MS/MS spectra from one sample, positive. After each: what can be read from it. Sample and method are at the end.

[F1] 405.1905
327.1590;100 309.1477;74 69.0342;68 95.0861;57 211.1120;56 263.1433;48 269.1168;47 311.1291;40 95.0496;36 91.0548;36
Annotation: Likely formula C22H28O7 ([M+H]+, ion C22H29O7+). CE 27.5.
Peaks:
  327.1590: C20H23O4+ (loss of C2H6O3)
  311.1291: C19H19O4+ (loss of C3H10O3)
  309.1477: C20H21O3+ (loss of C2H8O4)
  269.1168: C17H17O3+
  263.1433: C19H19O+
  211.1120: C15H15O+
  95.0861: C7H11+
  95.0496: C6H7O+
  91.0548: C7H7+
  69.0342: C4H5O+
Ranked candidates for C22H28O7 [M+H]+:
  CC(=O)OC12C(=O)C(C)C3(O)C(C=C(CO)CC4(O)C(=O)C(C)=CC43)C1C2(C)C (10%)
  something else (90%)

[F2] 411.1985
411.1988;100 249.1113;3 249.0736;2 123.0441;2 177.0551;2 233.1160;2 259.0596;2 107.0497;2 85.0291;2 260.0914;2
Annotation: Low-mass fragments fit 123.0441 C7H7O2+, 107.0497 C7H7O+. CE 27.5.

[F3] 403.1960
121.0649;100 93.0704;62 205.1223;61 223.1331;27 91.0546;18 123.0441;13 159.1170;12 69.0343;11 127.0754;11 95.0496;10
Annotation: Likely formula C19H30O9 ([M+H]+, ion C19H31O9+). CE 27.5.
Peaks:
  223.1331: C13H19O3+
  205.1223: C13H17O2+
  159.1170: C12H15+
  127.0754: C7H11O2+
  123.0441: C7H7O2+
  121.0649: C8H9O+
  95.0496: C6H7O+
  93.0704: C7H9+
  91.0546: C7H7+
  69.0343: C4H5O+

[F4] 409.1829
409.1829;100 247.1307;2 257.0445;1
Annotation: Likely formula C19H30O8 ([M+Na]+, ion C19H30NaO8+). CE 27.5.
Peaks:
  409.1829: C19H30NaO8+ precursor
  247.1307: C13H20NaO3+

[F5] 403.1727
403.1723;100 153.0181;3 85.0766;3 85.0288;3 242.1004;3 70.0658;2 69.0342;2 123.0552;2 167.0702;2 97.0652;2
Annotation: Low-mass fragments fit 123.0552 C6H7N2O+, 97.0652 C6H9O+, 85.0766 C4H9N2+, 85.0288 C4H5O2+. Candidate ion formulas, none certain: C18H23N6O5+, score 0.11. CE 27.5.

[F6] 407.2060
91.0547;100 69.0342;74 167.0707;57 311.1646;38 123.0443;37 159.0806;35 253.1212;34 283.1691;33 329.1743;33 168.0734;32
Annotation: Best ion formula, uncertain: C22H31O7+. CE 27.5.
Peaks:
  329.1743: C20H25O4+ (loss of C2H6O3)
  311.1646: C20H23O3+ (loss of C2H8O4)
  283.1691: C19H23O2+
  167.0707: C9H11O3+
  159.0806: C11H11O+
  123.0443: C7H7O2+
  91.0547: C7H7+
  69.0342: C4H5O+

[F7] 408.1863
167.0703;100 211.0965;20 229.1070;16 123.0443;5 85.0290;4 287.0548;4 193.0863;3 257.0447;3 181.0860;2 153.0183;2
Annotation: [M+NH4]+ of C17H26O10; a weak lead is COc1cc(CC(O)CO)cc(OC)c1OC1OC(CO)C(O)C(O)C1O or something close to it. CE 27.5.
Peaks:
  229.1070: C11H17O5+
  211.0965: C11H15O4+
  167.0703: C9H11O3+
  123.0443: C7H7O2+
Ranked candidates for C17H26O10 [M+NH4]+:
  COc1cc(CC(O)CO)cc(OC)c1OC1OC(CO)C(O)C(O)C1O (52%)
  Todatriol glucoside, COc1cc(CC(O)COC2OC(CO)C(O)C(O)C2O)cc(O)c1OC (10%)
  COc1cc(CC(O)COC2OC(CO)C(O)C(O)C2O)cc(OC)c1O (6%)
  something else (32%)

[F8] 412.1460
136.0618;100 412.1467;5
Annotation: Best ion formula, uncertain: C16H22N5O8+. CE 27.5.
Peaks:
  412.1467: C16H22N5O8+ precursor
  136.0618: C5H6N5+

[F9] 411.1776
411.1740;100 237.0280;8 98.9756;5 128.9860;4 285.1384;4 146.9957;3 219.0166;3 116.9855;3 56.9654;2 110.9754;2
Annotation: Unassigned. CE 27.5.

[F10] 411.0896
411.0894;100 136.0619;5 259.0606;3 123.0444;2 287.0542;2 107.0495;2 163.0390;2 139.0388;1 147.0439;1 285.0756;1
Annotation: Low-mass fragments fit 139.0388 C7H7O3+, 136.0619 C5H6N5+, 123.0444 C7H7O2+, 107.0495 C7H7O+. Possible markers: 136.0619 (protonated adenine). CE 27.5.

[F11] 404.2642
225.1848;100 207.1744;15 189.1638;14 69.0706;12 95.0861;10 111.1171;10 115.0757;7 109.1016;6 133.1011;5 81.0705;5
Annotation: Likely formula C20H34O7 ([M+NH4]+, ion C20H38NO7+). CE 27.5.
Peaks:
  225.1848: C14H25O2+
  207.1744: C14H23O+
  189.1638: C14H21+
  133.1011: C10H13+
  115.0757: C6H11O2+
  111.1171: C8H15+
  109.1016: C8H13+
  95.0861: C7H11+
  81.0705: C6H9+
  69.0706: C5H9+

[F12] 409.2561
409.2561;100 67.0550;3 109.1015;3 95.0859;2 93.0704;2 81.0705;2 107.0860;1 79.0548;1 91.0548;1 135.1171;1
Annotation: Likely formula C21H38O6 ([M+Na]+, ion C21H38NaO6+). CE 27.5.
Peaks:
  409.2561: C21H38NaO6+ precursor
  135.1171: C10H15+
  109.1015: C8H13+
  107.0860: C8H11+
  95.0859: C7H11+
  93.0704: C7H9+
  91.0548: C7H7+
  81.0705: C6H9+
  79.0548: C6H7+
  67.0550: C5H7+

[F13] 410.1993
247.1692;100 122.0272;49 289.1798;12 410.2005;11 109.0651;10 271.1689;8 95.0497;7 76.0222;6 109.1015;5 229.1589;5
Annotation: Best ion formula, uncertain: C21H32NO5S+. CE 27.5.
Peaks:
  410.2005: C21H32NO5S+ precursor
  289.1798: C18H25O3+
  271.1689: C18H23O2+
  247.1692: C16H23O2+
  229.1589: C16H21O+
  122.0272: C3H8NO2S+
  109.1015: C8H13+
  109.0651: C7H9O+
  95.0497: C6H7O+
  76.0222: C2H6NS+

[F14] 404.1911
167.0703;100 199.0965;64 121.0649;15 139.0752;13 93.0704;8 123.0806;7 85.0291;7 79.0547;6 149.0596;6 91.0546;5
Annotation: Best ion formula, uncertain: C18H30NO9+. CE 27.5.
Peaks:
  199.0965: C10H15O4+
  167.0703: C9H11O3+
  149.0596: C9H9O2+
  139.0752: C8H11O2+
  123.0806: C8H11O+
  121.0649: C8H9O+
  93.0704: C7H9+
  91.0546: C7H7+
  85.0291: C4H5O2+
  79.0547: C6H7+

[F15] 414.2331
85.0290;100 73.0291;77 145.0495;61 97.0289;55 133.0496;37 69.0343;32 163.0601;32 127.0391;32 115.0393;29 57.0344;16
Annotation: [M+NH4]+ of C17H32O10; a weak lead is hexyl 6-O-pentopyranosylhexopyranoside, CCCCCCOC1OC(COC2OCC(O)C(O)C2O)C(O)C(O)C1O or something close to it. CE 27.5.
Peaks:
  163.0601: C6H11O5+
  145.0495: C6H9O4+
  133.0496: C5H9O4+
  127.0391: C6H7O3+
  115.0393: C5H7O3+
  97.0289: C5H5O2+
  85.0290: C4H5O2+
  73.0291: C3H5O2+
  69.0343: C4H5O+
  57.0344: C3H5O+
Ranked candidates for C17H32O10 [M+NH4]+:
  hexyl 6-O-pentopyranosylhexopyranoside, CCCCCCOC1OC(COC2OCC(O)C(O)C2O)C(O)C(O)C1O (61%)
  1-Hexanol arabinosylglucoside, CCCCCCOC1OC(COC2OC(CO)C(O)C2O)C(O)C(O)C1O (3%)
  something else (36%)

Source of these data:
Source given for the study: Vernicia fordii
Instrument: Q Exactive
Title: Reference metabolome of Vernicia fordii, several tissues, redundant spectra removed
